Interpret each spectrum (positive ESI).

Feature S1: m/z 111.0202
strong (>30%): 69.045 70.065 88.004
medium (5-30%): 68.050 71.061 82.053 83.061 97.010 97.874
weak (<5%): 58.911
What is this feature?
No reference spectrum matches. No formula scored well. It comes off at 11.3 min.

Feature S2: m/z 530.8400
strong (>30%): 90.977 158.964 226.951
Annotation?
Likely salt cluster ion: C5H9O12Cl2Na7K+. It comes off at 11.8 min.

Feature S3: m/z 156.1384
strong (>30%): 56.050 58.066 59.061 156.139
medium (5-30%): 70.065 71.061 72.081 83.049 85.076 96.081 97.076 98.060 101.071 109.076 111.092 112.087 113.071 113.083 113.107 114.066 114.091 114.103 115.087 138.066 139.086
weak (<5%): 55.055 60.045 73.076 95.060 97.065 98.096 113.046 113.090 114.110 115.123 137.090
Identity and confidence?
Likely formula C9H17NO ([M+H]+, ion C9H18NO+). It comes off at 11.8 min.

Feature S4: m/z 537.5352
strong (>30%): 282.278 [C18H36NO+]
medium (5-30%): 281.295 [C18H37N2+] 283.283 299.305 [C18H39N2O+] 336.931 537.532 [precursor]
weak (<5%): 56.937 86.053 115.959 354.052
Which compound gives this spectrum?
[M+H]+ of C34H68N2O2; a weak lead is N-[2-(hexadecanoylamino)ethyl]hexadecanamide, CCCCCCCCCCCCCCCC(=O)NCCNC(=O)CCCCCCCCCCCCCCC or something close to it. It comes off at 11.6 min.
Structure candidates for C34H68N2O2 [M+H]+, most likely first: N-[2-(hexadecanoylamino)ethyl]hexadecanamide, CCCCCCCCCCCCCCCC(=O)NCCNC(=O)CCCCCCCCCCCCCCC 0.67; other 0.33

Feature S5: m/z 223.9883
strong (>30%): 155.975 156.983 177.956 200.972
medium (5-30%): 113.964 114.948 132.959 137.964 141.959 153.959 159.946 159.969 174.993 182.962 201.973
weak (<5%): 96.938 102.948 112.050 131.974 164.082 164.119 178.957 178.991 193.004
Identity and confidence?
Likely inorganic or metal-containing ion. It comes off at 11.8 min.

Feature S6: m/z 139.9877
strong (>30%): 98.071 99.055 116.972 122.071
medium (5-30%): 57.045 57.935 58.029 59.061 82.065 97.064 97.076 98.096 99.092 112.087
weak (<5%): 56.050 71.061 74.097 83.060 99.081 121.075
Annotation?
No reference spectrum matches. No formula scored well. It comes off at 11.7 min.

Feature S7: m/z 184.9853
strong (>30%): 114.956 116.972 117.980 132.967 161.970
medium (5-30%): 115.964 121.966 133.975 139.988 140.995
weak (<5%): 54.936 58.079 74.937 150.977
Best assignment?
Likely inorganic or metal-containing ion. It comes off at 11.4 min.

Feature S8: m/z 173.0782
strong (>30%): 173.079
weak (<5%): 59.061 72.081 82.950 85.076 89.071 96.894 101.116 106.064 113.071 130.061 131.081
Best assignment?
Composition C6H14NaO4+; not identified further. This ion alone may not settle the call. It comes off at 11.7 min.

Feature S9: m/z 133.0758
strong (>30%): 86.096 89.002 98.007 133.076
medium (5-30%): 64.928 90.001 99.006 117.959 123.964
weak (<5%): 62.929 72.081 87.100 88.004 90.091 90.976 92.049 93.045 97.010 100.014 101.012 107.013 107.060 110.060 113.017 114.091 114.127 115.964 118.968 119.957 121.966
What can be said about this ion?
Composition C8H9N2+; not identified further. This ion alone may not settle the call. Much of the strong signal is not assigned to this ion. It comes off at 11.8 min.

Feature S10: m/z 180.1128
strong (>30%): 138.102 [C7H12N3+] 180.113 [precursor]
medium (5-30%): 56.050 [C3H6N+] 59.061 [C2H7N2+] 97.076 [C5H9N2+] 116.972 121.076 [C7H9N2+] 125.082 137.082 137.107 [C8H13N2+] 138.092 [C8H12NO+] 139.074 [C6H9N3O+•] 139.087 [C7H11N2O+] 139.098 139.988 162.102 [C9H12N3+]
weak (<5%): 51.067 95.060 [C5H7N2+] 95.952 98.061 [C5H8NO+] 111.968 122.060 [C7H8NO+] 122.096 [C8H12N+] 123.092 [C7H11N2+] 124.087 [C6H10N3+] 135.091 [C8H11N2+] 137.072 137.094 [C7H11N3+•] 138.077 139.123 156.022 162.066 163.049 163.086 [C9H11N2O+]
What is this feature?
Ion formula probably C9H14N3O+. It comes off at 11.7 min.

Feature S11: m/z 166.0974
strong (>30%): 122.071 [C6H8N3+] 124.087 [C6H10N3+] 166.097 [precursor]
medium (5-30%): 83.060 [C4H7N2+] 95.060 [C5H7N2+] 107.060 [C6H7N2+] 123.075 125.082 148.087 [C8H10N3+]
weak (<5%): 81.045 125.072 138.102
Annotation?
Likely formula C8H11N3O ([M+H]+, ion C8H12N3O+). It comes off at 11.4 min.
Structure candidates for C8H11N3O [M+H]+, most likely first: N-[(2-methylpyrimidin-4-yl)methyl]acetamide, CC(=O)NCc1ccnc(C)n1 0.05; CC(=O)Cc1cnc(C)nc1N (in silico) 0.05; Cc1ncc(CCC=O)c(N)n1 (in silico) 0.03; other 0.87

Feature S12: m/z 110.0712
strong (>30%): 110.071 [precursor]
medium (5-30%): 69.045 [C3H5N2+] 87.004
weak (<5%): 68.050 [C4H6N+] 70.029 70.065 [C4H8N+] 77.999 83.060 [C4H7N2+] 88.004 93.045 [C5H5N2+] 96.009 97.010
What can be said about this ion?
Composition C5H8N3+; not identified further. It comes off at 11.8 min.

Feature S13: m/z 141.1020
strong (>30%): 59.061 [C2H7N2+] 99.092 [C5H11N2+] 116.972 141.102 [precursor]
medium (5-30%): 55.055 [C4H7+] 58.066 [C3H8N+] 70.066 [C4H8N+] 82.065 [C5H8N+] 83.049 [C5H7O+] 85.076 [C4H9N2+] 96.081 [C6H10N+] 98.071 98.096 [C6H12N+] 99.055 [C4H7N2O+] 100.076 [C5H10NO+] 101.071 [C4H9N2O+] 112.087 118.967 122.071
weak (<5%): 51.997 69.045 [C3H5N2+] 91.006 91.012 100.112 116.067
What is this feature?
Likely formula C7H12N2O ([M+H]+, ion C7H13N2O+). It comes off at 11.7 min.

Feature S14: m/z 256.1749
strong (>30%): 89.060 [C4H9O2+] 133.086 [C6H13O3+] 239.149 [C10H23O6+]
medium (5-30%): 151.097 [C6H15O4+] 177.112 [C8H17O4+]
weak (<5%): 195.122 [C8H19O5+] 240.152
Best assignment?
Likely pentaethylene glycol, OCCOCCOCCOCCOCCO or a close isomer (C10H22O6, [M+NH4]+). Class: Organooxygen compounds. It comes off at 11.7 min.
Structure candidates for C10H22O6 [M+NH4]+, most likely first: pentaethylene glycol, OCCOCCOCCOCCOCCO 0.46; other 0.54

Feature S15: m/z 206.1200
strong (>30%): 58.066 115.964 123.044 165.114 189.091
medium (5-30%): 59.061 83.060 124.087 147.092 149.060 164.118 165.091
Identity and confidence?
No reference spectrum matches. No formula scored well. By mass alone: 58.066 C3H8N+. It comes off at 11.7 min.

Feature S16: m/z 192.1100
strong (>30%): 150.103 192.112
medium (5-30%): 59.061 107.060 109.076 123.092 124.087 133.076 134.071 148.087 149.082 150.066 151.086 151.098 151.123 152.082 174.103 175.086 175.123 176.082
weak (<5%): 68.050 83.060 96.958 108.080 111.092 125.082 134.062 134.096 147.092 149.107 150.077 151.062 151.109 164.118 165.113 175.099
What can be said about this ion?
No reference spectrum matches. No formula scored well. By mass alone: 125.082 C5H9N4+, 123.092 C7H11N2+, 111.092 C6H11N2+, 109.076 C6H9N2+, 83.060 C4H7N2+, 68.050 C4H6N+, 59.061 C2H7N2+. It comes off at 11.7 min.

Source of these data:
Species: Homo sapiens
Mass spectrometer: Q Exactive
Preparation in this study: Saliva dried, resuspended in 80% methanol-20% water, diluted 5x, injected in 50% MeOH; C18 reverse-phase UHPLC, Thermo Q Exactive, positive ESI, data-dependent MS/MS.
Material: saliva
Extract: 80% methanol
Time: 12:00 h
Study: SEED - Saliva Dataset
